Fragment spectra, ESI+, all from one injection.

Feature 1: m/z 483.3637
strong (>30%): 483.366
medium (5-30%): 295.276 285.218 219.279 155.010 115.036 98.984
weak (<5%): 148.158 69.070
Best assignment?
Ion formula probably C24H53NO6P+. The selected precursor is its M+1 isotope peak. tR 518 s.

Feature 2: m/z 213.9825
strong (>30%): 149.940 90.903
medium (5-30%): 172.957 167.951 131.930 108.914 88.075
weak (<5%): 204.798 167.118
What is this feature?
Likely inorganic or metal-containing ion. (p = 0.80). tR 544 s.

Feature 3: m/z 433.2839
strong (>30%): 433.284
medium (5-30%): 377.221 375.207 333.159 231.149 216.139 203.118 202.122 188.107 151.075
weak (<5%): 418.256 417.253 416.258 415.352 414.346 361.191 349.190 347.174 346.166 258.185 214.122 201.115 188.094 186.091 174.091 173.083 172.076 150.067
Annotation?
The ion is C28H37N2O2+. Class: Quinolines and derivatives. (p = 0.98). tR 538 s.
Peaks: m/z 433.284 C28H37N2O2+ (precursor); m/z 417.253 C27H33N2O2+ (loss of CH4); m/z 416.258 C28H34NO2+ (loss of NH3); m/z 377.221 C24H29N2O2+ (loss of C4H8); m/z 375.207 C24H27N2O2+ (loss of C4H10); m/z 361.191 C23H25N2O2+ (loss of C5H12); m/z 349.190 C22H25N2O2+ (loss of C6H12); m/z 347.174 C22H23N2O2+ (loss of C6H14); m/z 333.159 C21H21N2O2+; m/z 258.185 C17H24NO+; m/z 231.149 C14H19N2O+; m/z 214.122 C14H16NO+; m/z 203.118 C12H15N2O+; m/z 202.122 C13H16NO+; m/z 188.107 C12H14NO+; m/z 188.094 C11H12N2O+•; m/z 186.091 C12H12NO+; m/z 174.091 C11H12NO+; m/z 173.083 C11H11NO+•; m/z 172.076 C11H10NO+; m/z 151.075 C9H11O2+; m/z 150.067 C9H10O2+•

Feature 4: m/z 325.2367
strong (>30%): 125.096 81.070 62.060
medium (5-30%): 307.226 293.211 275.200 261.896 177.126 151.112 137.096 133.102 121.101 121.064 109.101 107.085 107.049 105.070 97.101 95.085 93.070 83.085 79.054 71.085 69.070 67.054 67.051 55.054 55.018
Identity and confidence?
Ion C19H33O4+, likely [M+H]+ of C19H32O4; structure open. (p = 0.80). tR 515 s.
Peaks: m/z 307.226 C19H31O3+ (loss of H2O); m/z 293.211 C18H29O3+ (loss of CH4O); m/z 275.200 C18H27O2+ (loss of CH6O2); m/z 151.112 C10H15O+; m/z 137.096 C9H13O+; m/z 133.102 C10H13+; m/z 125.096 C8H13O+; m/z 121.101 C9H13+; m/z 121.064 C8H9O+; m/z 109.101 C8H13+; m/z 107.085 C8H11+; m/z 107.049 C7H7O+; m/z 105.070 C8H9+; m/z 97.101 C7H13+; m/z 95.085 C7H11+; m/z 93.070 C7H9+; m/z 83.085 C6H11+; m/z 81.070 C6H9+; m/z 79.054 C6H7+; m/z 71.085 C5H11+; m/z 69.070 C5H9+; m/z 67.054 C5H7+; m/z 55.054 C4H7+; m/z 55.018 C3H3O+

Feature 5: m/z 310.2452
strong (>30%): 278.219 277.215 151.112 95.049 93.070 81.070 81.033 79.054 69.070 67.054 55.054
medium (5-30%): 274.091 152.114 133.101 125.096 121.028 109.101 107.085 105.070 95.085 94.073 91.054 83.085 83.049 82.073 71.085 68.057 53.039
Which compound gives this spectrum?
The ion is C19H33O3+. The selected precursor is its M+1 isotope peak. (p = 0.95). tR 528 s.

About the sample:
Source: Mus musculus
Mass spectrometer: Q Exactive
Preparation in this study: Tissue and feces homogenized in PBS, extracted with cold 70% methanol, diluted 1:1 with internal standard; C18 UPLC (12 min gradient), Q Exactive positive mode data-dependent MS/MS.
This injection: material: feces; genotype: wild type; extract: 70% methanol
Dataset: BAAT knockout mouse metabolome
Keywords: Mouse, bile acid, BAAT
